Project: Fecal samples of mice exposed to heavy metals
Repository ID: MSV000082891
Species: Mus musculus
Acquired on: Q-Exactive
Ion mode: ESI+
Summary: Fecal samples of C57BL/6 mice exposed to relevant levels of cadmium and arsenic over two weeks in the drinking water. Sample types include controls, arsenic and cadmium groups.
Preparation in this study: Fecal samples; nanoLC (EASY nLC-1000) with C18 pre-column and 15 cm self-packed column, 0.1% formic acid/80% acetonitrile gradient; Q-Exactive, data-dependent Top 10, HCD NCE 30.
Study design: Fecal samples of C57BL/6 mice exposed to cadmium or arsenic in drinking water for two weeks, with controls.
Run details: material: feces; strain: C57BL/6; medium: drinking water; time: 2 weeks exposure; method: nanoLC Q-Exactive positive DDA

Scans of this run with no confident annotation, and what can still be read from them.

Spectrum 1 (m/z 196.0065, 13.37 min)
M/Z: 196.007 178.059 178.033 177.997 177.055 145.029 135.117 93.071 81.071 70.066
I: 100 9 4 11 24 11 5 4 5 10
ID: Precursor loses H2O to 177.997. No confident formula. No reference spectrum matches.

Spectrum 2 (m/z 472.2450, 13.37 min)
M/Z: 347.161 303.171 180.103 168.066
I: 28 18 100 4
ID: Formula candidates: C25H34N3O6+ 0.56. If right, neutral C25H33N3O6, [M+H]+. If C25H34N3O6+: fragment formulas: 347.161 C18H23N2O5+, 303.171 C17H23N2O3+, 180.103 C10H14NO2+, 168.066 C8H10NO3+. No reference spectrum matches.

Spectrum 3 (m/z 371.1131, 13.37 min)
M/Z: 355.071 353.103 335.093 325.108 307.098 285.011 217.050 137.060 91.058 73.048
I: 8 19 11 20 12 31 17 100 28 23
ann: - [C20H17O6+ (H2O lost)] [C20H15O5+ (2 H2O lost)] [C19H17O5+ (CH2O2 lost)] [C19H15O4+ (CH2O2 + H2O lost)] - [C12H9O4+] [C8H9O2+] - -
ID: Likely formula C20H18O7 ([M+H]+, ion C20H19O7+). Estimated probability 0.84.

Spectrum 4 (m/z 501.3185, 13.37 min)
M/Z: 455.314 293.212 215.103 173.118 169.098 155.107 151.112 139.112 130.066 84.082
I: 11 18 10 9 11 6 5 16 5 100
ann: [C24H43N2O6+ (CH2O2 lost)] [C18H29O3+] [C9H15N2O4+] [C9H17O3+] [C8H13N2O2+] [C9H15O2+] [C10H15O+] [C9H15O+] [C9H8N+] [C5H10N+]
ID: Ion formula probably C25H45N2O8+. This ion alone may not settle the call. Estimated probability 0.88.

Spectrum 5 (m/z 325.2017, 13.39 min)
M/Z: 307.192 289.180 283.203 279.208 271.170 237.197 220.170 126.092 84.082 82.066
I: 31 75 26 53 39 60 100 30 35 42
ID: Precursor loses H2O to 307.192, 2 H2O to 289.180, 3 H2O to 271.170. Low-mass fragments fit 84.082 C5H10N+, 82.066 C5H8N+. Often a marker: 84.082 (lysine or pipecolate immonium); isomers are possible. No confident formula. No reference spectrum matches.

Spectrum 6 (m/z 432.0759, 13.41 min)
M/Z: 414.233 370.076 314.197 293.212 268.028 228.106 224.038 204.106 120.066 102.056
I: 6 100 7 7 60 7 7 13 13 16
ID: Formula candidates: C20H18NO8S+ 0.84. If C20H18NO8S+: assigned ions: 370.076 C19H16NO5S+, 268.028 C11H10NO5S+, 224.038 C10H10NO3S+, 120.066 C4H10NO3+, 102.056 C4H8NO2+. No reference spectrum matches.

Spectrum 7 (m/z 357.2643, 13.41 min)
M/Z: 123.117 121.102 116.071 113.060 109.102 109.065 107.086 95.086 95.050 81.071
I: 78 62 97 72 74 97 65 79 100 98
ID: Low-mass fragments fit 123.117 C9H15+, 121.102 C9H13+, 116.071 C5H10NO2+, 113.060 C6H9O2+, 109.102 C8H13+, 109.065 C7H9O+, 107.086 C8H11+, 95.086 C7H11+, 95.050 C6H7O+, 81.071 C6H9+. No confident formula. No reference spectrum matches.

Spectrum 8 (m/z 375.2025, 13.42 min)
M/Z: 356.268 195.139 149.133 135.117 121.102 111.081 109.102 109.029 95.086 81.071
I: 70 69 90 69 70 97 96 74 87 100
ann: - [C12H19O2+] [C11H17+] [C10H15+] [C9H13+] [C7H11O+] [C8H13+] [C6H5O2+] [C7H11+] [C6H9+]
ID: Ion formula probably C18H31O8+. Estimated probability 0.57.
